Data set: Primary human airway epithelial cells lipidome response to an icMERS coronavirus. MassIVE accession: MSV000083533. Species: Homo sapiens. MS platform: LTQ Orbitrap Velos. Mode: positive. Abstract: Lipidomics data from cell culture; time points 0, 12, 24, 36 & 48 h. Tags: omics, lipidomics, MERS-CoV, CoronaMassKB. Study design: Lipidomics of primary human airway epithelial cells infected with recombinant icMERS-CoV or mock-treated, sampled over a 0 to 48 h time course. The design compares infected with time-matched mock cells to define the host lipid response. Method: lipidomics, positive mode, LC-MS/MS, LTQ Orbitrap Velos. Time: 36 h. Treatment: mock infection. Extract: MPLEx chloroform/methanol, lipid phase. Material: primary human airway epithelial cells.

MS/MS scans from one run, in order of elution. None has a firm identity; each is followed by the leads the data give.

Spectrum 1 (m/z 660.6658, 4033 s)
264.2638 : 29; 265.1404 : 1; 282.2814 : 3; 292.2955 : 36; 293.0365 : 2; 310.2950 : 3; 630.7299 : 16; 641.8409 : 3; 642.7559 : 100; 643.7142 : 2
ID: The ion is C44H86NO2+. A better scan would help confirm this. Some main peaks are unassigned, so the spectrum may be mixed.

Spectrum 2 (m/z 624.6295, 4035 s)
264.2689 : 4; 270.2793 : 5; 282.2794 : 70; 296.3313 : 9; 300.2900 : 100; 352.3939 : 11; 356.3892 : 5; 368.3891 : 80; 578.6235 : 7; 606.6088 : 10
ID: Probably Cer 40:0;O2, C40H81NO3, as [M+H]+.
Peaks: 578.6235 C39H80NO+ (loss of CH2O2) | 368.3891 C24H50NO+ | 356.3892 C23H50NO+ | 352.3939 C24H50N+ | 300.2900 C18H38NO2+ | 296.3313 C20H42N+ | 282.2794 C18H36NO+ | 270.2793 C17H36NO+

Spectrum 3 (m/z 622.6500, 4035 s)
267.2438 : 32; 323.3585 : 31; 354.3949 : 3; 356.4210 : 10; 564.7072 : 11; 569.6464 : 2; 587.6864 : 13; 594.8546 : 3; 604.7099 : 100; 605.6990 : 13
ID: Ion formula probably C41H84NO2+. A better scan would help confirm this.

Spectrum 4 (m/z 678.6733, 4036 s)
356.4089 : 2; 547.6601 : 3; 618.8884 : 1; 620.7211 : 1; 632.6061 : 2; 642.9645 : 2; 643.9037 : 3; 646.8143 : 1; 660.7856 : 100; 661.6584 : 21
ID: Ion formula probably C44H88NO3+. A better scan would help confirm this.

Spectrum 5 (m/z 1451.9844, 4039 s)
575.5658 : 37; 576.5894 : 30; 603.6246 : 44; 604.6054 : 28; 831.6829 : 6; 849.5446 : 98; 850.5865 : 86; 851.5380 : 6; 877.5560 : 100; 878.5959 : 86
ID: Ion formula probably C79H146NaO17P2+. A better scan would help confirm this. Some main peaks are unassigned, so the spectrum may be mixed.

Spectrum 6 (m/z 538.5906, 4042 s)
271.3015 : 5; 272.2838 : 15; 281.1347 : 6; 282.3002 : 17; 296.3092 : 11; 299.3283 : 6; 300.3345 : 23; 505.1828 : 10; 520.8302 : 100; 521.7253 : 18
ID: The ion is C36H76NO+. A better scan would help confirm this.

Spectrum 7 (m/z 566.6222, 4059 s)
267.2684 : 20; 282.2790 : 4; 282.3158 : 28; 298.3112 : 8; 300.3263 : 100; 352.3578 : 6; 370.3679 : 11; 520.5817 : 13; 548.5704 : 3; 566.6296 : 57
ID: Losses from the precursor: C2H6O to 520.5817. Ranked ion formulas (unconfirmed): C38H80NO+, score 0.67. If right, neutral C38H79NO, [M+H]+. If C38H80NO+: peaks explained: 520.5817 C36H74N+, 300.3263 C19H42NO+, 298.3112 C19H40NO+, 282.3158 C19H40N+, 267.2684 C18H35O+. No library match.

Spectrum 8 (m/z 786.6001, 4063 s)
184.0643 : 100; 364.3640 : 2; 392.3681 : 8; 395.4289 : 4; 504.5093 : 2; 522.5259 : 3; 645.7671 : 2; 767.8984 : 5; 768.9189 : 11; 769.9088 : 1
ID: Ion formula probably C44H85NO8P+.
